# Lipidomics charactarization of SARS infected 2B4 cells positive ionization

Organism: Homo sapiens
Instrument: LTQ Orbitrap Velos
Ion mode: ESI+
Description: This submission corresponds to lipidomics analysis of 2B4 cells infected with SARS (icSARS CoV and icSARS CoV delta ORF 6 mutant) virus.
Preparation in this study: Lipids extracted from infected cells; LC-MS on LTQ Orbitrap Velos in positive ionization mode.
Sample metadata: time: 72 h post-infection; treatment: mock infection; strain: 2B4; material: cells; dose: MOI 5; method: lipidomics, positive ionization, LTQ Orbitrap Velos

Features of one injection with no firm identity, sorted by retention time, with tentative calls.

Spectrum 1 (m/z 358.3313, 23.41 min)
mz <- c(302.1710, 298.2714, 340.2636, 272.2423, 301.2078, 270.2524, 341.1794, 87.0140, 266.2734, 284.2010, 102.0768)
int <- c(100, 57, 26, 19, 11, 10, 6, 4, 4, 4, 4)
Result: Best ion formula, uncertain: C21H44NO3+. Much of the strong signal is not assigned to this ion.

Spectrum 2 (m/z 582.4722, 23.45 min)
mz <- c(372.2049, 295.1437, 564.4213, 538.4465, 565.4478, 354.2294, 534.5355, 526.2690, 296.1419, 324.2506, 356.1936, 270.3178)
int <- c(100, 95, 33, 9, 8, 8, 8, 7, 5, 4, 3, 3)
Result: Best ion formula, uncertain: C34H64NO6+. A better scan would help confirm this.

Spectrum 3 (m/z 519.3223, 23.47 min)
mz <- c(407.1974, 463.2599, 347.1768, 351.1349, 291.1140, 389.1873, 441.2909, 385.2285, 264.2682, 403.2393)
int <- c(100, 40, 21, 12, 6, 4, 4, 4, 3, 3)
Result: Mass differences fit C4H8 to 463.2599. Formula candidates: C32H43N2O4+, score 0.14.

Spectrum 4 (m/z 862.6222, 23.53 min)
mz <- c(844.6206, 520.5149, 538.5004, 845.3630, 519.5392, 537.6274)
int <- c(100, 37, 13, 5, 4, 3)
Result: Best ion formula, uncertain: C46H88NO13+. A better scan would help confirm this.

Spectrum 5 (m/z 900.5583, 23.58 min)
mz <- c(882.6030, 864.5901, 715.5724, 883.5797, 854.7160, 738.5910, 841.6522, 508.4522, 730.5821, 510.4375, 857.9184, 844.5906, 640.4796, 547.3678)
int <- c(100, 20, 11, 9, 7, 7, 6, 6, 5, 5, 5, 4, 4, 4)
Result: Best ion formula, uncertain: C47H83NO13P+. This ion alone may not settle the call.

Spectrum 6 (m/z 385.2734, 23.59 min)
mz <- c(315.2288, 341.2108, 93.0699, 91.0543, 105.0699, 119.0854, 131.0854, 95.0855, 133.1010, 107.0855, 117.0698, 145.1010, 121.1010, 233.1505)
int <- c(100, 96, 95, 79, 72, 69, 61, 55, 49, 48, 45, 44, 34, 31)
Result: Composition C25H37O3+; not identified further. Estimated probability 0.94.
Peaks: m/z 341.2108 C22H29O3+ (loss of C3H8); m/z 145.1010 C11H13+; m/z 133.1010 C10H13+; m/z 131.0854 C10H11+; m/z 121.1010 C9H13+; m/z 119.0854 C9H11+; m/z 117.0698 C9H9+; m/z 107.0855 C8H11+; m/z 105.0699 C8H9+; m/z 95.0855 C7H11+; m/z 93.0699 C7H9+; m/z 91.0543 C7H7+

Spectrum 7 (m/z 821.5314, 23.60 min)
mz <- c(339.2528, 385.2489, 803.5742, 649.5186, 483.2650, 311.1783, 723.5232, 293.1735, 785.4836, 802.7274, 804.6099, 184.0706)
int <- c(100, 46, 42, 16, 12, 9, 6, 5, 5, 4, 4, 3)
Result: Best ion formula, uncertain: C46H78O10P+.
Peaks: m/z 385.2489 C21H38O4P+; m/z 339.2528 C20H35O4+; m/z 293.1735 C17H25O4+

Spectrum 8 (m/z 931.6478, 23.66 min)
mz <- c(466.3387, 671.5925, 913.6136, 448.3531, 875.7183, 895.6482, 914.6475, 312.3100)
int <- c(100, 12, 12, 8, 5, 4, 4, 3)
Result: Tentatively the lipid LPE O-18:1 (C23H48NO6P, [2M+H]+). This ion alone may not settle the call. Estimated probability 0.63.
Peaks: m/z 671.5925 C39H79N2O6+; m/z 466.3387 C23H48NO8+; m/z 448.3531 C24H51NO4P+

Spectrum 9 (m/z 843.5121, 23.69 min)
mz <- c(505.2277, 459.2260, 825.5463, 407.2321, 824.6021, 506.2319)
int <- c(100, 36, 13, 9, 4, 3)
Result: Best ion formula, uncertain: C46H77NaO10P+. A better scan would help confirm this.

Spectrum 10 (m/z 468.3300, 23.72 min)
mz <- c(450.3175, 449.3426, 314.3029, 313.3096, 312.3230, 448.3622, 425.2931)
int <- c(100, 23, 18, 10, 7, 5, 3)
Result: No confident match or formula.

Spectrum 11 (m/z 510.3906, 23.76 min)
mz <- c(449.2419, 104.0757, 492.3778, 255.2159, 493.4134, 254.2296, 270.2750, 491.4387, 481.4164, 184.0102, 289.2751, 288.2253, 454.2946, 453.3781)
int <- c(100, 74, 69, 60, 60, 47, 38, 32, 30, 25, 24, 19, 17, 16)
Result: Best ion formula, uncertain: C26H57NO6P+.

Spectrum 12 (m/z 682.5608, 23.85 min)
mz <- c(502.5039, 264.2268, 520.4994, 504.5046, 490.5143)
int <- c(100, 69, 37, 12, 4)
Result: Reads as inorganic or metal-containing ion. Estimated probability 0.80.

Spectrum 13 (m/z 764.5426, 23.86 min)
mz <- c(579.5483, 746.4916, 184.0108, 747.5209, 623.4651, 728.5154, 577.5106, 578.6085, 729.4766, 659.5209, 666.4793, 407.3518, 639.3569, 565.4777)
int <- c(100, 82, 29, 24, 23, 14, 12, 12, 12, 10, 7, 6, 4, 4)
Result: Best ion formula, uncertain: C40H79NO10P+. A better scan would help confirm this.

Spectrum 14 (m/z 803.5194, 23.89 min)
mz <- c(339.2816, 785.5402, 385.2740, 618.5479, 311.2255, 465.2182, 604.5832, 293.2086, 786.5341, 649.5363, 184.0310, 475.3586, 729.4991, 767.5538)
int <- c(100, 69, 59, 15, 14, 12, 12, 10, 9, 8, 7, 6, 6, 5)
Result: Best ion formula, uncertain: C46H76O9P+. Estimated probability 0.61.
Peaks: m/z 649.5363 C40H73O6+; m/z 475.3586 C33H47O2+; m/z 385.2740 C25H37O3+

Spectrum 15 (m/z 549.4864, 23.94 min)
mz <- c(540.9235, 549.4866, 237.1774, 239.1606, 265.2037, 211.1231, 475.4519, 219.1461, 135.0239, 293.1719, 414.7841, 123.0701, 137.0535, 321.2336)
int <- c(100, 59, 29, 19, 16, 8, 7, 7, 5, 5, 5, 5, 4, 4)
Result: Composition C35H65O4+; not identified further. A better scan would help confirm this. Much of the strong signal is not assigned to this ion.

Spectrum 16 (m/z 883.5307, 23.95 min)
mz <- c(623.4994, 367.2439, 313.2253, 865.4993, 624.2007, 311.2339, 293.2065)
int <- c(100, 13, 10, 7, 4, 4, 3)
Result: Tentatively the lipid PI 38:6 (C47H79O13P, [M+H]+). A better scan would help confirm this. Estimated probability 0.67.
Peaks: m/z 623.4994 C34H72O7P+

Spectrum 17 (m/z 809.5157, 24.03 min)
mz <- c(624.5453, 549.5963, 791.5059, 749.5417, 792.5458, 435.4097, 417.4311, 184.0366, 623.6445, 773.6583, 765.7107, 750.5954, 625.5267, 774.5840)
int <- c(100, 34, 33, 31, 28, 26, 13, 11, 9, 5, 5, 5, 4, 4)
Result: Best ion formula, uncertain: C41H78O13P+. A better scan would help confirm this.

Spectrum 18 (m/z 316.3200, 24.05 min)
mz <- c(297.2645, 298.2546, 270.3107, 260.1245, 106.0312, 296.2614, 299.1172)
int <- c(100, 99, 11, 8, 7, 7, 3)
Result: Best ion formula, uncertain: C19H42NO2+. A better scan would help confirm this. Much of the strong signal is not assigned to this ion.

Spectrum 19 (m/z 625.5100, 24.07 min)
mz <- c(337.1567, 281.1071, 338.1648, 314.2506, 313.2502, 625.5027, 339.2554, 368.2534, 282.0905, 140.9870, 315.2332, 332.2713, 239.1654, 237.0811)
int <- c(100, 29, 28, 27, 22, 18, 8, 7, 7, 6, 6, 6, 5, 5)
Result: Best ion formula, uncertain: C41H67O4+. What was isolated is the M+2 isotope of that ion.

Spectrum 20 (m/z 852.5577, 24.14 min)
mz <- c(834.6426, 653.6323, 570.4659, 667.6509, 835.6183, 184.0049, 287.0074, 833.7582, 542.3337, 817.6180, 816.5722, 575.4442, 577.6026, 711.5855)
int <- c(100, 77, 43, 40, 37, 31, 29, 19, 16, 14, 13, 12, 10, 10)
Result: Best ion formula, uncertain: C43H83NO13P+. Much of the strong signal is not assigned to this ion.

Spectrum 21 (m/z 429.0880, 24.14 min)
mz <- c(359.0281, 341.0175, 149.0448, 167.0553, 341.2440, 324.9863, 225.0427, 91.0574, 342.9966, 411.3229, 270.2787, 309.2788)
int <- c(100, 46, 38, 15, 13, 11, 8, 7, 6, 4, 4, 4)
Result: Reads as siloxane background ion. Estimated probability 0.95.

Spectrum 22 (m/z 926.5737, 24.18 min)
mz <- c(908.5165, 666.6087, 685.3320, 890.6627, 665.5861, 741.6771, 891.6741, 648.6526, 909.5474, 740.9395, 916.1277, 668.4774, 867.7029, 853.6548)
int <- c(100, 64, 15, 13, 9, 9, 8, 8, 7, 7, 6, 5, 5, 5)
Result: Best ion formula, uncertain: C49H85NO13P+.

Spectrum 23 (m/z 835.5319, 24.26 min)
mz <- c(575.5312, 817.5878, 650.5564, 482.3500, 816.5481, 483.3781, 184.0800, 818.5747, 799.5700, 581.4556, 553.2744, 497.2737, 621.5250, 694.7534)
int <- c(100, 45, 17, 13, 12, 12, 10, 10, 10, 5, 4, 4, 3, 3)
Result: Best ion formula, uncertain: C43H80O13P+. A better scan would help confirm this. Estimated probability 0.72.
Peaks: m/z 581.4556 C31H66O7P+; m/z 553.2744 C25H46O11P+; m/z 497.2737 C26H41O9+; m/z 483.3781 C25H56O6P+; m/z 482.3500 C28H51O4P+•

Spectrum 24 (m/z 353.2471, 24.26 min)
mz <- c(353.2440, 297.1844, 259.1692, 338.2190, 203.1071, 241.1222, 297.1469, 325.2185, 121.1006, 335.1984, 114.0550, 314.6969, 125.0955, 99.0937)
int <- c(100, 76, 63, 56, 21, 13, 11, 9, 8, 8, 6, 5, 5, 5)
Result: Mass differences fit C4H8 to 297.1844. Low-mass fragments fit 121.1006 C9H13+, 114.0550 C5H8NO2+.

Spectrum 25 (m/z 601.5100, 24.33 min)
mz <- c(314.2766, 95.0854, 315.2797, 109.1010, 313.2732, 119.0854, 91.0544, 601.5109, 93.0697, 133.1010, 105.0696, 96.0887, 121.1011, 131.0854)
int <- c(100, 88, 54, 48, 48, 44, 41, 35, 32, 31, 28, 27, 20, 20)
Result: Low-mass fragments fit 133.1010 C10H13+, 131.0854 C10H11+, 121.1011 C9H13+, 119.0854 C9H11+, 109.1010 C8H13+, 105.0696 C8H9+, 95.0854 C7H11+, 93.0697 C7H9+, 91.0544 C7H7+. Often a marker: 91.0544 (benzyl or tropylium); isomers are possible.

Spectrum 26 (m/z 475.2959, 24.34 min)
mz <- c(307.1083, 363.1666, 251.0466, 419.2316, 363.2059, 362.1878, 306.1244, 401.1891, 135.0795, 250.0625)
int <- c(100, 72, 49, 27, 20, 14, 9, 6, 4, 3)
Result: Best ion formula, uncertain: C28H44O4P+. This spectrum alone may not be enough to confirm it. Estimated probability 0.71.
Peaks: m/z 307.1083 C16H20O4P+; m/z 251.0466 C12H12O4P+
Possible structures for C28H43O4P [M+H]+ (probability): bis(2,4-ditert-butylphenyl) hydrogen phosphate, CC(C)(C)c1ccc(OP(=O)(O)Oc2ccc(C(C)(C)C)cc2C(C)(C)C)c(C(C)(C)C)c1 (0.22); bis(3,5-ditert-butyl-4-hydroxyphenyl)phosphinic acid, CC(C)(C)c1cc(P(=O)(O)c2cc(C(C)(C)C)c(O)c(C(C)(C)C)c2)cc(C(C)(C)C)c1O (0.04); CC(C)(C)c1cc(-c2cc(C(C)(C)C)cc(C(C)(C)C)c2OP(O)O)c(O)c(C(C)(C)C)c1 (0.03); bis(3,5-ditert-butylphenyl) hydrogen phosphate, CC(C)(C)c1cc(OP(=O)(O)Oc2cc(C(C)(C)C)cc(C(C)(C)C)c2)cc(C(C)(C)C)c1 (0.03); other (0.68)

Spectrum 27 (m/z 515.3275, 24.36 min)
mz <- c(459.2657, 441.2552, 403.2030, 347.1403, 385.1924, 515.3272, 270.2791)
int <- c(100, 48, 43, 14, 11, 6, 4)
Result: Best ion formula, uncertain: C31H48O4P+. Estimated probability 0.57.
Peaks: m/z 515.3272 C31H48O4P+ precursor; m/z 459.2657 C27H40O4P+ (loss of C4H8); m/z 441.2552 C27H38O3P+ (loss of C4H10O); m/z 403.2030 C23H32O4P+; m/z 385.1924 C23H30O3P+; m/z 347.1403 C19H24O4P+

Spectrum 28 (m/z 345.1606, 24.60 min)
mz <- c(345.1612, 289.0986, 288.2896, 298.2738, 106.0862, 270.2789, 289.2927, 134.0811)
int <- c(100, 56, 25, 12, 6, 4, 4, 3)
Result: Mass differences fit C4H8 to 289.0986. Low-mass fragments fit 106.0862 C4H12NO2+.

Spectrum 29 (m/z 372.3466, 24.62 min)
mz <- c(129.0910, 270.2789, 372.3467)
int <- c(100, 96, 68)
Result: Composition C22H46NO3+; not identified further. A better scan would help confirm this. Estimated probability 0.92.
Peaks: m/z 372.3467 C22H46NO3+ precursor; m/z 270.2789 C17H36NO+; m/z 129.0910 C7H13O2+
